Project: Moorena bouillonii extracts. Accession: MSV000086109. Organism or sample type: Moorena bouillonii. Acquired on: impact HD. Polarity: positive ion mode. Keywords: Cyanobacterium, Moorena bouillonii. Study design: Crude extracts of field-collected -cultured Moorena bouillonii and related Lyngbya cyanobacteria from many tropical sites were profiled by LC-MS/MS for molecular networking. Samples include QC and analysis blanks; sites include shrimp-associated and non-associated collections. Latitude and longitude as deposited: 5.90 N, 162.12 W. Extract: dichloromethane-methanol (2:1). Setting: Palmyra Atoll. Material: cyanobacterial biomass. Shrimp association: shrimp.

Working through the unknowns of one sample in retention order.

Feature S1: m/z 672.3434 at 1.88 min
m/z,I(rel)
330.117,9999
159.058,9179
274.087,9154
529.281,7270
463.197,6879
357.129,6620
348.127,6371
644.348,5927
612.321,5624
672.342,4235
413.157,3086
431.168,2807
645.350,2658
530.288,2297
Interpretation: Precursor loses CO to 644.348, C2H4O2 to 612.321.

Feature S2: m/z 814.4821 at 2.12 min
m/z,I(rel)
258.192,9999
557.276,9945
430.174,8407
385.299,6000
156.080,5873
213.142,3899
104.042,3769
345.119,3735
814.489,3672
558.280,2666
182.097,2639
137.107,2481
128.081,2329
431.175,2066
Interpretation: Small ions: 137.107 C8H13N2+, 128.081 C5H10N3O+.

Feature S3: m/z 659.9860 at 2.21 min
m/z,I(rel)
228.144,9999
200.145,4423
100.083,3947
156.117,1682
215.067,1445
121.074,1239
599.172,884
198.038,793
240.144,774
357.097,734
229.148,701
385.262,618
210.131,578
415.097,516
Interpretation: Likely inorganic or metal-containing ion. A better scan would help confirm this. (p = 0.78)

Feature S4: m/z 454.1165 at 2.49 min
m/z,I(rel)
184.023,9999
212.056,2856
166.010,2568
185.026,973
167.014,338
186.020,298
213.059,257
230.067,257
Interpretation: No annotation.

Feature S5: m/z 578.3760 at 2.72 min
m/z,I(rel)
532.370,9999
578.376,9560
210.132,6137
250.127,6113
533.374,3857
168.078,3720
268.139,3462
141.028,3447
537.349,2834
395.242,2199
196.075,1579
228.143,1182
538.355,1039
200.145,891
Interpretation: Precursor loses CH2O2 to 532.370.

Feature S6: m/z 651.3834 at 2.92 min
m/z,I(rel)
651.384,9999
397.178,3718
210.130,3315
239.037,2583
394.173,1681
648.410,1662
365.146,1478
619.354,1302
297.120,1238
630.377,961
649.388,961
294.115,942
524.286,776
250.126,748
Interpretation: Precursor loses CH4O to 619.354.

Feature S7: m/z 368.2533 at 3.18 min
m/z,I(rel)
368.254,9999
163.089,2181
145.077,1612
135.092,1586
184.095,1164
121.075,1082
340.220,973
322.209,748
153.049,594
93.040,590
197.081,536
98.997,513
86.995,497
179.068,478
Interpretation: Precursor loses C2H4 to 340.220. Small ions: 135.092 C8H11N2+.

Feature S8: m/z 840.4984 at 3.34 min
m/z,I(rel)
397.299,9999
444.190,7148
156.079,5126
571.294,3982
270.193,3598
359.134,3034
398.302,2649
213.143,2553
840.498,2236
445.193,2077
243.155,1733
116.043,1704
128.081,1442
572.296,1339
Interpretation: Small ions: 128.081 C5H10N3O+.

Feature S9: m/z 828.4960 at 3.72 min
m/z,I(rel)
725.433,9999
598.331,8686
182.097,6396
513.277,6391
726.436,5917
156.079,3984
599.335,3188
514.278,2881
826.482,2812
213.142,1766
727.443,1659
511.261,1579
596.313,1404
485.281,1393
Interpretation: [M+H]+ of C44H69N5O8S; a weak lead is Apratoxin F, CCC(C)C1C(=O)N(C)C(C)C(=O)OC(C(C)(C)C)CC(C)CC(O)C(C)C2=NC(C=C(C)C(=O)NC(Cc3ccc(OC)cc3)C(=O)N(C)C(C)C(=O)N1C)CS2 or something close to it. (p = 0.50).
Annotated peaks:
- 182.097 = C13H12N+
- 213.142 = C11H21N2S+
- 598.331 = C33H48N3O5S+
- 726.436 = C40H62N4O6S+•
- 727.443 = C43H59N4O6+

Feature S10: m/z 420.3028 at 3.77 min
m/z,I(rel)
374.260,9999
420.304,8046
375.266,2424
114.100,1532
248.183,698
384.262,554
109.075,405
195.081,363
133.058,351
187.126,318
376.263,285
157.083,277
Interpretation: Ranked ion formulas (unconfirmed): C27H38N3O+, score 0.12. Precursor loses C2H6O to 374.260.

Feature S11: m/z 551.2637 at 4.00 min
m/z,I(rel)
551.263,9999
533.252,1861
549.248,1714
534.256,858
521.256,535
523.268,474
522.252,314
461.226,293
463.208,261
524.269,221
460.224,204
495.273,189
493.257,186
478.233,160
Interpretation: Precursor loses H2O to 533.252, CO to 523.268.

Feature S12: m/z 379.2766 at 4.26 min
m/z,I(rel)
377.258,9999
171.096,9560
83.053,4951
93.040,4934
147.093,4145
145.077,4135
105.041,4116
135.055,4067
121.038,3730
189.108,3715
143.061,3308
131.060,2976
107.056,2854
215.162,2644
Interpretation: Small ions: 143.061 C9H7N2+.

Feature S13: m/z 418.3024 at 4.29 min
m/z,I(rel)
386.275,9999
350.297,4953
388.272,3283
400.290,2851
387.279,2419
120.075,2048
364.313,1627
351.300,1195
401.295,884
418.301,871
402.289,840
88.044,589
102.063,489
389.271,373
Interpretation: Precursor loses H2O to 400.290, CH4O to 386.275.

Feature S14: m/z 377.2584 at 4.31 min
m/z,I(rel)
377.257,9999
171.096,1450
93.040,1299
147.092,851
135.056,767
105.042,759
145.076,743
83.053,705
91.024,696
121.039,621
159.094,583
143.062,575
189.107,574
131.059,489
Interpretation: Small ions: 145.076 C9H9N2+.

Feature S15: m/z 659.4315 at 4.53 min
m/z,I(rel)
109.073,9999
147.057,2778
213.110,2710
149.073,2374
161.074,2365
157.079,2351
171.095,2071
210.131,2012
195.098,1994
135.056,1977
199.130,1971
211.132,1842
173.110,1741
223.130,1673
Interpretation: Not annotated.

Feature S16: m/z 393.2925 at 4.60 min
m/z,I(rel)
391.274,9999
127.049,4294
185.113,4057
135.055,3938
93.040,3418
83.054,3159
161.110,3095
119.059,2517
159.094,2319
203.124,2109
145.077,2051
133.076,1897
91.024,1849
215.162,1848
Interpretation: Small ions: 133.076 C8H9N2+.

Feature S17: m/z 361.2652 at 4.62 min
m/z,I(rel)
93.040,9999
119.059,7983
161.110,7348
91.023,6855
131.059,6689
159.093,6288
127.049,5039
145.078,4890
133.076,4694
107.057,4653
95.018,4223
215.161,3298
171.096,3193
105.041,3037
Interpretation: Small ions: 133.076 C8H9N2+.

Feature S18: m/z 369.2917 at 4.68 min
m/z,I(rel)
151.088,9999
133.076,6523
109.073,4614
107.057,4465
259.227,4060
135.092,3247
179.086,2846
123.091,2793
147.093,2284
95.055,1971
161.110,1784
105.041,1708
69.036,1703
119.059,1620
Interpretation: Small ions: 135.092 C8H11N2+, 133.076 C8H9N2+.

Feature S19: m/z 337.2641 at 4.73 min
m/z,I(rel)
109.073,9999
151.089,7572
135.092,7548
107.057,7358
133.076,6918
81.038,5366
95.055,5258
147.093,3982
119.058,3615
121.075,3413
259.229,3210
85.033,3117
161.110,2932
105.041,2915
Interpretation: Small ions: 135.092 C8H11N2+, 133.076 C8H9N2+.

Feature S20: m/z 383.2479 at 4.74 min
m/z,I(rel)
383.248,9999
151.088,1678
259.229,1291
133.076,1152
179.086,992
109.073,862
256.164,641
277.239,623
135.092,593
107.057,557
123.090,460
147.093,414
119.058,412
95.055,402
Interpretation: Small ions: 135.092 C8H11N2+, 133.076 C8H9N2+.

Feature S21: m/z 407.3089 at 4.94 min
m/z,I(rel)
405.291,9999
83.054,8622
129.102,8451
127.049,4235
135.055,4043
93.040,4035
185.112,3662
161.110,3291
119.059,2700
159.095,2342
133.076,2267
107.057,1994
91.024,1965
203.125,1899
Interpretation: Small ions: 133.076 C8H9N2+, 129.102 C6H13N2O+.

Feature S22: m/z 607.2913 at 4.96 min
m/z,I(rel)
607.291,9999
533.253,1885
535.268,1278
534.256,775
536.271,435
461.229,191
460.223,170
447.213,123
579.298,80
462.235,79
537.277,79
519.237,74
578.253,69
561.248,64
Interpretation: Ion formula probably C36H39N4O5+. This ion alone may not settle the call.

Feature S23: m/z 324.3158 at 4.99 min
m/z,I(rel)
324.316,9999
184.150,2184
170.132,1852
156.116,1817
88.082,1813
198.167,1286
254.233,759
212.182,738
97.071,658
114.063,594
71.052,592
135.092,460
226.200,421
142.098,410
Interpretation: Unknown.

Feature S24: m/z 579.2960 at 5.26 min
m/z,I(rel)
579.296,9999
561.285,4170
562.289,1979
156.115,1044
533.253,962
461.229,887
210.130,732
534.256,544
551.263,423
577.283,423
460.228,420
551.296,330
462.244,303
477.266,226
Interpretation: Precursor loses H2O to 561.285, C2H4 to 551.263, C2H6O to 533.253.

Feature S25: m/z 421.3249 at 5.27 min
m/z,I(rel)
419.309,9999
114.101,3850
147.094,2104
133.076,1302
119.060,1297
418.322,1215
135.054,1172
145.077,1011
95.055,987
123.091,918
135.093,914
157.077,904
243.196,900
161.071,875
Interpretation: Small ions: 133.076 C8H9N2+, 123.091 C7H11N2+, 119.060 C7H7N2+.

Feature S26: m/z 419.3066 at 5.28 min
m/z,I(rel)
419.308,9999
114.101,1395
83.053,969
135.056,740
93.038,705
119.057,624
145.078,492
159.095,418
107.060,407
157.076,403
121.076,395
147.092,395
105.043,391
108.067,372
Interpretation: Small ions: 157.076 C10H9N2+, 121.076 C7H9N2+.

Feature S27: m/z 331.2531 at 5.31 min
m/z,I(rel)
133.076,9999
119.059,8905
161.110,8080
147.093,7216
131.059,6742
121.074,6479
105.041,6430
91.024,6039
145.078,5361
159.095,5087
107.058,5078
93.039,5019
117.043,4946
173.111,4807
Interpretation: Unknown.

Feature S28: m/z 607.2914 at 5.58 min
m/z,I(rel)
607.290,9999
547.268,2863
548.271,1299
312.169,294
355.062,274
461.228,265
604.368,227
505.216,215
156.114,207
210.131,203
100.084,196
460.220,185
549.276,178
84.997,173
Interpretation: Ion formula probably C36H39N4O5+. A better scan would help confirm this.

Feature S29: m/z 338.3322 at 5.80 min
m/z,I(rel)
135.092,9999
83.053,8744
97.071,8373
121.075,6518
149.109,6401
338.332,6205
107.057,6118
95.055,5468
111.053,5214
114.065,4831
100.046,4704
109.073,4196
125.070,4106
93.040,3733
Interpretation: Small ions: 135.092 C8H11N2+.
